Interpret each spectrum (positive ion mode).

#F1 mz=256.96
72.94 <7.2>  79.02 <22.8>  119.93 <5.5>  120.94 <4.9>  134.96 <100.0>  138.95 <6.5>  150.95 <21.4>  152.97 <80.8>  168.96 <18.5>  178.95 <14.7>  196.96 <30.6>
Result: Likely inorganic or metal-containing ion. A better scan would help confirm this. (p = 0.63). Retention 0.7 min.

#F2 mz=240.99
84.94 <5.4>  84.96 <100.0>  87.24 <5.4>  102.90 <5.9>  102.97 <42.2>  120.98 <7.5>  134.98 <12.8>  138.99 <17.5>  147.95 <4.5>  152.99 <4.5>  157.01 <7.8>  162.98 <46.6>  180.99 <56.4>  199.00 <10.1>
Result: Likely inorganic or metal-containing ion. A better scan would help confirm this. (p = 0.63). Retention 0.8 min.

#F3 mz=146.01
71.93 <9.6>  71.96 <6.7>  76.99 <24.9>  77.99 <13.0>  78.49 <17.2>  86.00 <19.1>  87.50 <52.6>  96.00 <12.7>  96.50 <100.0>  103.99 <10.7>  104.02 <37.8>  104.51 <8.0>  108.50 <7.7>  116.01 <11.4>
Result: Likely inorganic or metal-containing ion. A better scan would help confirm this. (p = 0.77). Retention 1.0 min.

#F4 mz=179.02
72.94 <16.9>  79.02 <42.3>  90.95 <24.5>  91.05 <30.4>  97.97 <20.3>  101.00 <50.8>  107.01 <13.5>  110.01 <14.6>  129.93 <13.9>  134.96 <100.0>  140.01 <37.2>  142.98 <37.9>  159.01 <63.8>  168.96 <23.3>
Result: Ion formula probably C4H12NaO2S2+. A better scan would help confirm this. Retention 1.2 min.

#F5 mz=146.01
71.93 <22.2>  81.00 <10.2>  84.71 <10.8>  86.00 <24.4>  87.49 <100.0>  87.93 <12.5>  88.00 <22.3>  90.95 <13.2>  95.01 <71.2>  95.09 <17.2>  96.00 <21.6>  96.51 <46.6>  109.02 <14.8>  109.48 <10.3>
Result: Likely inorganic or metal-containing ion. A better scan would help confirm this. (p = 0.65). Retention 1.5 min.

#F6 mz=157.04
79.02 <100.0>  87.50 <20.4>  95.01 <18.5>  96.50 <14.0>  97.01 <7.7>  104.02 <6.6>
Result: Ion formula probably C4H13O2S2+. This spectrum alone may not be enough to confirm it. (p = 0.76). Retention 1.5 min.

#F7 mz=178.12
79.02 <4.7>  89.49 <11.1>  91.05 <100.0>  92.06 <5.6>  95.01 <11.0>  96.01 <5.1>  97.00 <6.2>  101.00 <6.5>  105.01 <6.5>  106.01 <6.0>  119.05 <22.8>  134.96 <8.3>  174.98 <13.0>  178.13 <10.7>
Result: Composition C11H16NO+; not identified further. A better scan would help confirm this. (p = 0.90). Retention 1.7 min.

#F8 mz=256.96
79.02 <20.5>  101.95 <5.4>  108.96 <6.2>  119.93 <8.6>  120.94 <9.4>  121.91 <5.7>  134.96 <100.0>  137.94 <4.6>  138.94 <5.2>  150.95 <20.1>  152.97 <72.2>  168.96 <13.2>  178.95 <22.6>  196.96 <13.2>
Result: Likely inorganic or metal-containing ion. A better scan would help confirm this. (p = 0.65). Retention 1.8 min.

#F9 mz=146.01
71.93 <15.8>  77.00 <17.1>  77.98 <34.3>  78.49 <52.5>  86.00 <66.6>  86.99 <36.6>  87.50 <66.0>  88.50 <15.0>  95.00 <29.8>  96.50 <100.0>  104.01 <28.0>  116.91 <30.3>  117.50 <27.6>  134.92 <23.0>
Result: Likely inorganic or metal-containing ion. A better scan would help confirm this. (p = 0.74). Retention 1.9 min.

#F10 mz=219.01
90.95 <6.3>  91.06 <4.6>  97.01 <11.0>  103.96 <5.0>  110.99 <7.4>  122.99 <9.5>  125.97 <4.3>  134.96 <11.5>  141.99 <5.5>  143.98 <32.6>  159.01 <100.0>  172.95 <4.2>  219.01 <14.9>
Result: Likely inorganic or metal-containing ion. A better scan would help confirm this. (p = 0.76). Retention 2.4 min.

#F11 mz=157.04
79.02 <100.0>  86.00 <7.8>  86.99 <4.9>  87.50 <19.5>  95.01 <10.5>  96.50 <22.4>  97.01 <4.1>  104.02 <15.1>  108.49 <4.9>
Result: Composition C4H13O2S2+; not identified further. A better scan would help confirm this. (p = 0.94). Retention 2.4 min.

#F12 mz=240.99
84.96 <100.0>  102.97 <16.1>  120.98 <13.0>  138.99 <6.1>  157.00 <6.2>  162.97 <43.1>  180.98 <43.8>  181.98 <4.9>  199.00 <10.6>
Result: Likely inorganic or metal-containing ion. A better scan would help confirm this. (p = 0.75). Retention 2.7 min.

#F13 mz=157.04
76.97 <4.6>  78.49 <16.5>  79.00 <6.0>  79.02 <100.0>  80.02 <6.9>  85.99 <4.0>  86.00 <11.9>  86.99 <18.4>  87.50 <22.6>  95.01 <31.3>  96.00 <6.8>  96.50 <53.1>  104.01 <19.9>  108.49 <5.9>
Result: Ion formula probably C4H13O2S2+. A better scan would help confirm this. Retention 3.0 min.

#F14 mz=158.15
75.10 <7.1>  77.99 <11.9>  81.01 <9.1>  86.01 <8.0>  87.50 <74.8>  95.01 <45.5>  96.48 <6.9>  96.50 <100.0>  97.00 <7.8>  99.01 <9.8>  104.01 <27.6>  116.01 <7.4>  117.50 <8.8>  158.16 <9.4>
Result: Ion formula probably C9H20NO+. This spectrum alone may not be enough to confirm it. Retention 3.2 min.

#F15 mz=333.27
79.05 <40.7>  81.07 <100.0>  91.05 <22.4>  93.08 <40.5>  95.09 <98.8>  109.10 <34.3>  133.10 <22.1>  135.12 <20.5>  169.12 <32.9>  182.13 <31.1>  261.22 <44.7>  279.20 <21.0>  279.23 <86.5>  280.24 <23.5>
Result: Ion formula probably C18H37O5+. A better scan would help confirm this. Retention 3.3 min.

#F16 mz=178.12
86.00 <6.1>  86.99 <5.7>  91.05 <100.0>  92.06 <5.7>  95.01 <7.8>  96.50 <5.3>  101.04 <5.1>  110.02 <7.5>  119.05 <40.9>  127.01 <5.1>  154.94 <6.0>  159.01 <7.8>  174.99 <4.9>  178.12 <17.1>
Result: Ion formula probably C11H16NO+. A better scan would help confirm this. (p = 0.85). Retention 3.5 min.

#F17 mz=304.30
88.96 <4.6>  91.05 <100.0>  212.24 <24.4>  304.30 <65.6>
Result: Composition C21H38N+; not identified further. A better scan would help confirm this. (p = 0.93). Retention 3.7 min.

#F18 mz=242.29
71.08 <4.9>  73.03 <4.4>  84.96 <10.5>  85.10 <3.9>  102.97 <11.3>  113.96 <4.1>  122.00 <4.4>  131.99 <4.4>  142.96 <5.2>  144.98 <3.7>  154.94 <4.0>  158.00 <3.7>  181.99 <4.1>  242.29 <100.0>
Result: Ion formula probably C16H36N+. A better scan would help confirm this. Retention 3.8 min.

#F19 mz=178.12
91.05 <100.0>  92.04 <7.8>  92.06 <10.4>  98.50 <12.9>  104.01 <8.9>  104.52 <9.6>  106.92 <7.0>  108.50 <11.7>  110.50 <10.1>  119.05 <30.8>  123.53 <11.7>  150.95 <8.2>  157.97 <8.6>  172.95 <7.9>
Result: Composition C11H16NO+; not identified further. A better scan would help confirm this. (p = 0.98). Retention 3.9 min.

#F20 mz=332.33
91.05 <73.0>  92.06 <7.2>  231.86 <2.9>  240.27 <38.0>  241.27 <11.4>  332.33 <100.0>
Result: Ion formula probably C23H42N+. A better scan would help confirm this. (p = 0.71). Retention 4.0 min.

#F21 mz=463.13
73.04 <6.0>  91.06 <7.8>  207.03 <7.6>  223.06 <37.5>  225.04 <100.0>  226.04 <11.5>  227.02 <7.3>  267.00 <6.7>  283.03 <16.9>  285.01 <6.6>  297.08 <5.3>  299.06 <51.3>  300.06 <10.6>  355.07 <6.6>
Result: Ion formula probably C23H22F3N2O3S+. A better scan would help confirm this. (p = 0.88). Retention 4.5 min.

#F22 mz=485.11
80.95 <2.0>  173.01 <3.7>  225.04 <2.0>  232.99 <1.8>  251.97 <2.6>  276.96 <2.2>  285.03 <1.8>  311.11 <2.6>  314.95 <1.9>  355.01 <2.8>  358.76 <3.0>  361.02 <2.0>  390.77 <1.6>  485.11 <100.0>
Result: Composition C23H21F3N2NaO3S+; not identified further. Another ion of the same compound would help confirm this. (p = 0.90). Retention 4.5 min.

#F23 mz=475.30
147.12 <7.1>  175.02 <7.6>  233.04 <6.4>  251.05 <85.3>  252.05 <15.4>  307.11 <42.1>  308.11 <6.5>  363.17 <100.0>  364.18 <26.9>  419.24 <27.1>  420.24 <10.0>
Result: [M+H]+ of C28H43O4P; best candidate, uncertain: bis(2,4-ditert-butylphenyl) hydrogen phosphate, CC(C)(C)c1ccc(OP(=O)(O)Oc2ccc(C(C)(C)C)cc2C(C)(C)C)c(C(C)(C)C)c1. Class: Organic phosphoric acids and derivatives. A better scan would help confirm this. (p = 0.54). Retention 4.8 min.
Candidates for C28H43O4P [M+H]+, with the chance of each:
- bis(2,4-ditert-butylphenyl) hydrogen phosphate, CC(C)(C)c1ccc(OP(=O)(O)Oc2ccc(C(C)(C)C)cc2C(C)(C)C)c(C(C)(C)C)c1, p=0.54
- none of these, p=0.46

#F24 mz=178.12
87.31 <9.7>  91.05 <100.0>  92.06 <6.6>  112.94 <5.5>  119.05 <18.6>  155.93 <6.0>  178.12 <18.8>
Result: Ion formula probably C11H16NO+. A better scan would help confirm this. (p = 0.85). Retention 4.8 min.

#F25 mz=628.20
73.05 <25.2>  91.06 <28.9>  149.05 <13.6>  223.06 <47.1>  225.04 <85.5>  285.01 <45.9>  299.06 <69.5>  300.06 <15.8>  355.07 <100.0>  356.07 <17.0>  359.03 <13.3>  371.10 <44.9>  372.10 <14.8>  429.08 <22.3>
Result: Likely siloxane background ion. A better scan would help confirm this. (p = 0.88). Retention 5.1 min.

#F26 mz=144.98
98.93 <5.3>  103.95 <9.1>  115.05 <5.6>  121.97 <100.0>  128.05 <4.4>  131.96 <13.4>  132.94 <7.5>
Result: Probably not a sample metabolite as such: chromium adduct ion, CrC2H7NO3+. A better scan would help confirm this. (p = 0.56). Retention 5.1 min.

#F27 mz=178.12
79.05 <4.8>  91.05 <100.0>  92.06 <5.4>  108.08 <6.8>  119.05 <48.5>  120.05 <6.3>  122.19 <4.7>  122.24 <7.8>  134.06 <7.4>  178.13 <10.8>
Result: Composition C11H16NO+; not identified further. A better scan would help confirm this. (p = 0.95). Retention 5.2 min.

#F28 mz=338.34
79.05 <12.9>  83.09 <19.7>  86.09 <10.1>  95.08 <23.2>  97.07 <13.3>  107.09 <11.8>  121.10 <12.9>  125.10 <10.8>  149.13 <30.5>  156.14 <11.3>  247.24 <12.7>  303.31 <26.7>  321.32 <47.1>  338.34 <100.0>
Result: A weak lead: FA 22:1 amide, C22H43NO, [M+H]+. A better scan would help confirm this. (p = 0.65). Retention 5.3 min.

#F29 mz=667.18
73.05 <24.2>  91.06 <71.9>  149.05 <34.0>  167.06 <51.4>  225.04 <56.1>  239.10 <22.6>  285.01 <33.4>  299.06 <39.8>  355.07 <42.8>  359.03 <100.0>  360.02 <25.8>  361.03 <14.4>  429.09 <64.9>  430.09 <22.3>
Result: Likely siloxane background ion. A better scan would help confirm this. (p = 0.93). Retention 5.4 min.

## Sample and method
MS platform: Maxis II HD Bruker q-TOF
Sample metadata: run type: blank
Data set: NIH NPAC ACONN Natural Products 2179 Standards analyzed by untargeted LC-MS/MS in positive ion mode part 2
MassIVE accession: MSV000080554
